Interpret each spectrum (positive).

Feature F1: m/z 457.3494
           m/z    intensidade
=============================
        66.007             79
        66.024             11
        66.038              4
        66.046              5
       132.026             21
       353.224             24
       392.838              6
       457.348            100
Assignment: Tentative composition C24H50NaO6+. This scan alone may not settle the call. Retention 450 s.
Structure candidates for C24H50O6 [M+Na]+, most likely first: CCCCCCCCCCCCCCOCCOCCOCCOCCOCCO, p=0.25; something else, p=0.75

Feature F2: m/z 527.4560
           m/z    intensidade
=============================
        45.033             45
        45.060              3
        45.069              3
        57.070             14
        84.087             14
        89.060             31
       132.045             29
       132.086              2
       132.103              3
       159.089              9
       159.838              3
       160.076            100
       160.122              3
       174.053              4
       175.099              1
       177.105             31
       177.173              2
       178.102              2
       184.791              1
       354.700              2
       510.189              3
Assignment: [M+H]+ of C34H58N2O2; probably N-lignoceroyl-5-hydroxytryptamide, CCCCCCCCCCCCCCCCCCCCCCCC(=O)NCCc1c[nH]c2ccc(O)cc12 or a near isomer. Class: Indoles and derivatives. Retention 449 s.
Assigned peaks: m/z 45.033 C2H5O+; m/z 57.070 C4H9+; m/z 132.045 C8H6NO+; m/z 160.076 C10H10NO+
Structure candidates for C34H58N2O2 [M+H]+, most likely first: N-lignoceroyl-5-hydroxytryptamide, CCCCCCCCCCCCCCCCCCCCCCCC(=O)NCCc1c[nH]c2ccc(O)cc12, p=0.71; something else, p=0.29

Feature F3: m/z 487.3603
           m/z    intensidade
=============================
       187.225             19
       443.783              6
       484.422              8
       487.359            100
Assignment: Tentative composition C25H52NaO7+. This scan alone may not settle the call. Retention 463 s.

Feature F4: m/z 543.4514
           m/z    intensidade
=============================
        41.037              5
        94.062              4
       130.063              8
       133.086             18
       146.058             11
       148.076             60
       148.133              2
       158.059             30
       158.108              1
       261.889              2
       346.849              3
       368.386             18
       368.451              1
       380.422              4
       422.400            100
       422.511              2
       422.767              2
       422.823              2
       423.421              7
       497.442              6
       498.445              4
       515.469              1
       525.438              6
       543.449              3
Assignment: Tentative composition C34H59N2O3+. Retention 454 s.
Assigned peaks: m/z 148.076 C9H10NO+; m/z 368.386 C24H50NO+; m/z 422.400 C27H52NO2+; m/z 423.421 C28H55O2+; m/z 525.438 C34H57N2O2+; m/z 543.449 C34H59N2O3+ precursor

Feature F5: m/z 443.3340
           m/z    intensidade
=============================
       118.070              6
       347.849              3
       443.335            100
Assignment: Tentative composition C23H48NaO6+. This scan alone may not settle the call. Retention 450 s.

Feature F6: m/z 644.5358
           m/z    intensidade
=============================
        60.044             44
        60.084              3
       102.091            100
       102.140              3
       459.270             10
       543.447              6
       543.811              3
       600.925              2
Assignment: Tentative formulas, best first: C39H70N3O4+, score 0.10. By mass alone: 60.044 C2H6NO+. Retention 455 s.

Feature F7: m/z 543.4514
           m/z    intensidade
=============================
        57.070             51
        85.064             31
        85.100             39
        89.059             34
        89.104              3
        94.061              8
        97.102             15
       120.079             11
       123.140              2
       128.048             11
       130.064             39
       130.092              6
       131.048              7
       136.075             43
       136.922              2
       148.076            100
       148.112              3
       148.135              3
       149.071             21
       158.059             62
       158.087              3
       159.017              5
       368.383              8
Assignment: By mass alone: 130.064 C9H8N+, 97.102 C7H13+, 89.059 C4H9O2+, 85.100 C6H13+, 57.070 C4H9+. Possible markers: 130.064 (indole methylene), 89.059 (polyethylene glycol unit). Retention 454 s.

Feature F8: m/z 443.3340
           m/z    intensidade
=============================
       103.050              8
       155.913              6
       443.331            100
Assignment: Tentative composition C23H48NaO6+. This scan alone may not settle the call. Retention 457 s.

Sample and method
Sample origin: Thapsia garganica
Preparation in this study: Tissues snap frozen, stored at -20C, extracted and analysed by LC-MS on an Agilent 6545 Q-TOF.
Title: Thapsia Chemical Defense
Accession: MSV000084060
